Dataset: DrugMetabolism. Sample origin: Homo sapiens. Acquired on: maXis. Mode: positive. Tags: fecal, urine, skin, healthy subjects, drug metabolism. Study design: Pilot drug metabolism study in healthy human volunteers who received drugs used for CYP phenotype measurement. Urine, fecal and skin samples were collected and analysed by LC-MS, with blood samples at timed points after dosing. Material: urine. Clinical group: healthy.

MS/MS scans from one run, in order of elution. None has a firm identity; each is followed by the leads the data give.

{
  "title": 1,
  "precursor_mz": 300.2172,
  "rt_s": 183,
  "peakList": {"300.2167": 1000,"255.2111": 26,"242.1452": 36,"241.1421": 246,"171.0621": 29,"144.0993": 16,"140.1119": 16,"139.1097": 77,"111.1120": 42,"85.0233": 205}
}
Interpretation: Neutral losses: C3H9N to 241.1421. Ion formula probably C16H30NO4+. A better scan would help confirm this.

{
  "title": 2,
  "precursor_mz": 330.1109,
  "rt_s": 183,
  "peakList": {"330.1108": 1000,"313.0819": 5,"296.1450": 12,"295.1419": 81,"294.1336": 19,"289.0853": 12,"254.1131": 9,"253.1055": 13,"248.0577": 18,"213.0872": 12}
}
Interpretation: Neutral losses: HCl to 294.1336. Ion formula probably C16H17ClN5O+. Confidence 0.63.

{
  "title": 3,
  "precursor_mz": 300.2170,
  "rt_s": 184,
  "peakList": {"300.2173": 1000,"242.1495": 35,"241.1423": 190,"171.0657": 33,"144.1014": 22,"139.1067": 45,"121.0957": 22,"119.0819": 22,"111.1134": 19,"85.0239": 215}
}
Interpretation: Neutral losses: C3H9N to 241.1423. Ion formula C16H30NO4+; adduct and structure open.

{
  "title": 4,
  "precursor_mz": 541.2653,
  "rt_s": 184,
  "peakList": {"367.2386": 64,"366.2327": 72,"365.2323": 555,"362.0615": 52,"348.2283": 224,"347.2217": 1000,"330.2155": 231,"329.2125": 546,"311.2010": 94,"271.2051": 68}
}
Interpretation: Neutral losses: C6H8O6 to 365.2323. [M+H]+ of C27H40O11; a weak lead is CC12CCC(OC3OC(C(=O)O)C(O)C(O)C3O)CC1CCC1C2C(=O)CC2(C)C1CCC2(O)C(=O)CO or something close to it. Likely class: Steroids and steroid derivatives. Confidence 0.50.
Possible structures for C27H40O11 [M+H]+ (probability): CC12CCC(OC3OC(C(=O)O)C(O)C(O)C3O)CC1CCC1C2C(=O)CC2(C)C1CCC2(O)C(=O)CO, p=0.39 | CC12CCC(O)CC1CCC1C2C(=O)CC2(C)C1CCC2(O)C(=O)COC1OC(C(=O)O)C(O)C(O)C1O, p=0.25 | other, p=0.36

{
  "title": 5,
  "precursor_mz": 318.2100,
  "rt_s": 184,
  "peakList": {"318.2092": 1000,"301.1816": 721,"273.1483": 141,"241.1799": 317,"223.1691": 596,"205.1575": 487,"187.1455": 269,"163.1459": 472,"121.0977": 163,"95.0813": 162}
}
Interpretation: Neutral losses: NH3 to 301.1816. Tentative formulas, best first: C16H32NO3S+, score 0.35. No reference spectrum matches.

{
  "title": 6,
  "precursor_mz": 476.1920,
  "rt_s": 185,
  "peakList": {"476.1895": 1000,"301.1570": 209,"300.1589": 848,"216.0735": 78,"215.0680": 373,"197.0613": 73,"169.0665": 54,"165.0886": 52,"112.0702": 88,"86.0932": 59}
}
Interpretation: Neutral losses: C6H8O6 to 300.1589. Ion C24H30NO9+, likely [M+H]+ of C24H29NO9; structure open. A better scan would help confirm this. Confidence 0.79.

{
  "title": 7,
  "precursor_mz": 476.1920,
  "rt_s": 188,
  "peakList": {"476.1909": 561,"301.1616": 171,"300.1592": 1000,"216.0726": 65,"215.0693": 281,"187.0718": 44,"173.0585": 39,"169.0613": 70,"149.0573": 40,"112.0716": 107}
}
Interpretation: Neutral losses: C6H8O6 to 300.1592. Ion formula probably C24H30NO9+. A better scan would help confirm this. Confidence 0.71.

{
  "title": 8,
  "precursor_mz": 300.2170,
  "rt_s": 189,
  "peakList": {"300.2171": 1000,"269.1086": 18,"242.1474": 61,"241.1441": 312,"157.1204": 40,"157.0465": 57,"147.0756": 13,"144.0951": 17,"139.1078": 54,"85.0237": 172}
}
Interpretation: Neutral losses: C3H9N to 241.1441. Ion formula probably C16H30NO4+. A better scan would help confirm this.

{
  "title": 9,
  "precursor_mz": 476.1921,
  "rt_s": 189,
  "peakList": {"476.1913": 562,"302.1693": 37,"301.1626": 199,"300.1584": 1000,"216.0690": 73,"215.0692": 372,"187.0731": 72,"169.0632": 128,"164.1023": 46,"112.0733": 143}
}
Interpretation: Neutral losses: C6H8O6 to 300.1584. Fragment formulas: 300.1584 C18H22NO3+, 215.0692 C13H11O3+, 169.0632 C12H9O+. Ion C24H30NO9+, likely [M+H]+ of C24H29NO9; structure open. Confidence 0.81.

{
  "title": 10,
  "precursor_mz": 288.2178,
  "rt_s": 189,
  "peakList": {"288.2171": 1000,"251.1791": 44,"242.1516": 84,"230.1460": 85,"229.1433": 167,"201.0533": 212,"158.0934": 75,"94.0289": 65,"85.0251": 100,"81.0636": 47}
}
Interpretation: Neutral losses: C3H9N to 229.1433. Ion formula C15H30NO4+; adduct and structure open. A better scan would help confirm this.

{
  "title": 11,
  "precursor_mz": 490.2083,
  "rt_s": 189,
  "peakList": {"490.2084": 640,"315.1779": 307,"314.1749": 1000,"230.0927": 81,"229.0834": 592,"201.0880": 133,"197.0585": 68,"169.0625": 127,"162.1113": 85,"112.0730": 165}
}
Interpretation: Neutral losses: C6H8O6 to 314.1749. Ion formula probably C25H32NO9+. A better scan would help confirm this.

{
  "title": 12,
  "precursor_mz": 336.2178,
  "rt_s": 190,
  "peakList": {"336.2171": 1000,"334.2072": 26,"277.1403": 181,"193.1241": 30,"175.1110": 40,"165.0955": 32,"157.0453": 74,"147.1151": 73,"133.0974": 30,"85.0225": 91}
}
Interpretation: Ion formula C19H30NO4+; adduct and structure open. A better scan would help confirm this.

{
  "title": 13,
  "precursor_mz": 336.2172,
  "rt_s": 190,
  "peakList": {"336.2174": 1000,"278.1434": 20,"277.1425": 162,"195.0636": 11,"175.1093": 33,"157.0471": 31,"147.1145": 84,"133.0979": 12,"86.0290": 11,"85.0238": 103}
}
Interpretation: Neutral losses: C3H9N to 277.1425. Ion formula probably C19H30NO4+. A better scan would help confirm this.

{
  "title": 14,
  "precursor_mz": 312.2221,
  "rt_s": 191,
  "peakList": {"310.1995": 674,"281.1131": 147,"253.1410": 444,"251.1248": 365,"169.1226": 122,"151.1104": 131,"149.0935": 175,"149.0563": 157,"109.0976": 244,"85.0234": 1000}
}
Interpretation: No confident formula. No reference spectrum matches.

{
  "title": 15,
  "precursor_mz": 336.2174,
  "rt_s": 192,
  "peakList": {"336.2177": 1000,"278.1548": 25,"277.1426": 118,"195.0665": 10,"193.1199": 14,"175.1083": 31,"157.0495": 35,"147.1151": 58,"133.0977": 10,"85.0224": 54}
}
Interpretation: Neutral losses: C3H9N to 277.1426. Ion formula C19H30NO4+; adduct and structure open. A better scan would help confirm this.

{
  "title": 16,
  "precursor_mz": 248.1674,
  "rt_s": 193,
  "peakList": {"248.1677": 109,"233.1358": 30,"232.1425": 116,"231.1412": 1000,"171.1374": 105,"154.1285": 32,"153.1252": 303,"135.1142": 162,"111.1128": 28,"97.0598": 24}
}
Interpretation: Neutral losses: NH3 to 231.1412. Ion formula probably C12H26NO2S+. Another ion of the same compound would help confirm this. Confidence 0.80.

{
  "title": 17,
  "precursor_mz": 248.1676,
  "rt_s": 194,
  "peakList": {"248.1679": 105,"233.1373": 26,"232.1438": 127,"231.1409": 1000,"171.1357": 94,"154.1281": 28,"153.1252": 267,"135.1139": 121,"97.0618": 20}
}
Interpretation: Neutral losses: NH3 to 231.1409. Ion formula probably C12H26NO2S+. Another ion of the same compound would help confirm this. Confidence 0.80.

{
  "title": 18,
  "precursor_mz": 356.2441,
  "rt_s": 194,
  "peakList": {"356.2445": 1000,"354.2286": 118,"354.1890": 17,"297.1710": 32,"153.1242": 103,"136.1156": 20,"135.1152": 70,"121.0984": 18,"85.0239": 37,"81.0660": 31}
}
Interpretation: Neutral losses: C3H9N to 297.1710. No confident formula. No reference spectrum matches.

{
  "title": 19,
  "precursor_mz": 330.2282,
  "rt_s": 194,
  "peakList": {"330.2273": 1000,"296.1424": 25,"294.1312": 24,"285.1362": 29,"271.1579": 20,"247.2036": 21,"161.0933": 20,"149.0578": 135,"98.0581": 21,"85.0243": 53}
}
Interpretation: Ion formula probably C17H32NO5+. A better scan would help confirm this.

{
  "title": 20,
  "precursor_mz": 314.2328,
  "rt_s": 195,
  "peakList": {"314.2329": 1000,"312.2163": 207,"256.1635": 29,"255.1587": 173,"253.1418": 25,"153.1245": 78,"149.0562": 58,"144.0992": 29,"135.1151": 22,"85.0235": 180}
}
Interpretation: Neutral losses: C3H9N to 255.1587. Ion formula probably C17H32NO4+. A better scan would help confirm this.

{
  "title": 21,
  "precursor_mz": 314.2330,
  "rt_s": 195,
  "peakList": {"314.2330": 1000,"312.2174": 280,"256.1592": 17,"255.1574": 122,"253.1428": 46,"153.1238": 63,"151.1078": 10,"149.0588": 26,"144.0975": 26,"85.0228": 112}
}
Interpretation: Main product ions: 255.1574 C14H23O4+, 149.0588 C9H9O2+. Ion formula C17H32NO4+; adduct and structure open.

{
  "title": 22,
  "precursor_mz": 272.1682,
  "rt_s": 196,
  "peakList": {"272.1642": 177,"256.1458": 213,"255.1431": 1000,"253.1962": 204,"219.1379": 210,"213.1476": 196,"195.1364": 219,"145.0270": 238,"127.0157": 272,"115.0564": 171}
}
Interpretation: No confident formula. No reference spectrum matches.

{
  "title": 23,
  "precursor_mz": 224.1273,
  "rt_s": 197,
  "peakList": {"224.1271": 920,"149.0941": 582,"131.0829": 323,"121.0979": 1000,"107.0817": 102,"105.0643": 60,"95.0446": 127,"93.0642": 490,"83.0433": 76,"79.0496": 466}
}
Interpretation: Neutral losses: C2H5NO2 to 149.0941. Ion formula C12H18NO3+; adduct and structure open. A better scan would help confirm this. Some main peaks are unassigned, so the spectrum may be mixed.

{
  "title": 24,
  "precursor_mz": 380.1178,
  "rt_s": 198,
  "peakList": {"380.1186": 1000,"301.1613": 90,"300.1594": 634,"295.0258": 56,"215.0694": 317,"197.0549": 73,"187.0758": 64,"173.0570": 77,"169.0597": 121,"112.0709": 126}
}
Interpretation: Neutral losses: SO3 to 300.1594. Small ions: 169.0597 C7H9N2O3+. No confident formula. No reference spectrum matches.

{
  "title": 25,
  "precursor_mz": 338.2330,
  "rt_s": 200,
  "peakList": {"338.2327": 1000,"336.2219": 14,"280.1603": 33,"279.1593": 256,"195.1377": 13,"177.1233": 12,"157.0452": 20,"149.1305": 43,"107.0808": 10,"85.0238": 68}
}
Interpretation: Neutral losses: C3H9N to 279.1593. Ion formula probably C19H32NO4+. A better scan would help confirm this. Confidence 0.78.

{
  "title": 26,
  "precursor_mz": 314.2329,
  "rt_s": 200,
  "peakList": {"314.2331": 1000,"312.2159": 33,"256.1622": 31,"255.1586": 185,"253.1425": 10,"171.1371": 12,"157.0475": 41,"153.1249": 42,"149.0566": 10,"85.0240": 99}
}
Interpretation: Neutral losses: C3H9N to 255.1586. Peaks explained: 255.1586 C14H23O4+, 171.1371 C10H19O2+. Ion formula C17H32NO4+; adduct and structure open.

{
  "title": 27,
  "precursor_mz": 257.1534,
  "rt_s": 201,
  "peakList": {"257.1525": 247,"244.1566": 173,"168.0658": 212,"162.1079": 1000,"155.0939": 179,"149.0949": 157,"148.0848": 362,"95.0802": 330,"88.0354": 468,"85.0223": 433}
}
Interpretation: No confident formula. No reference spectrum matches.

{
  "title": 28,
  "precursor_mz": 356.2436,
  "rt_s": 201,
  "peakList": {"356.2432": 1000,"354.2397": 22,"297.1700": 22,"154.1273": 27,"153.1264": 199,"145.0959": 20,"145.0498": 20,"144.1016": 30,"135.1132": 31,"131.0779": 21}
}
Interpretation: Neutral losses: C3H9N to 297.1700. Ion formula probably C19H34NO5+. Confidence 0.55.

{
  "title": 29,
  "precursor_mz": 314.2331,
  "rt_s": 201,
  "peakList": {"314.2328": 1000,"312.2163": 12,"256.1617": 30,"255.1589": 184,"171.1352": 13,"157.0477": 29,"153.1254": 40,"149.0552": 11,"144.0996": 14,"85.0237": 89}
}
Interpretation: Neutral losses: C3H9N to 255.1589. Ion formula probably C17H32NO4+. A better scan would help confirm this.

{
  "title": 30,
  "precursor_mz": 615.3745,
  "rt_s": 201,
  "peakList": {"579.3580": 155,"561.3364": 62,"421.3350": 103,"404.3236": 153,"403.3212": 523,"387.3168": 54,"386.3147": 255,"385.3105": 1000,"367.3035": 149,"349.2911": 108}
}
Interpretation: Ion C32H55O11+, likely [M+H]+ of C32H54O11; structure open. A better scan would help confirm this. Confidence 0.73.
